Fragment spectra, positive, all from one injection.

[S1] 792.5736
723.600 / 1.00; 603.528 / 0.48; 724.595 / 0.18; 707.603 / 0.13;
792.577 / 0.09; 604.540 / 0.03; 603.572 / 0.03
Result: Best ion formula, uncertain: C42H83NO10P+. It comes off at 13.8 min.

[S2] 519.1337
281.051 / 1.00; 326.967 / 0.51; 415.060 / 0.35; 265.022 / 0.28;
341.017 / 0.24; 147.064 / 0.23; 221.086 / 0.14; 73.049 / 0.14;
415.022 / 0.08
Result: Likely siloxane background ion. It comes off at 15.0 min.

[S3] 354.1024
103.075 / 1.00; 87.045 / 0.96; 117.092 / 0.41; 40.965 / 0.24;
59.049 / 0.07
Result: By mass alone: 87.045 C4H7O2+, 59.049 C3H7O+. It comes off at 14.1 min.

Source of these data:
Source given for the study: unidentified soil organisms
Mass spectrometer: TripleTOF 5600
Material: soil
Method: positive mode, TripleTOF 5600
Study: Nitrogen deposition soil samples
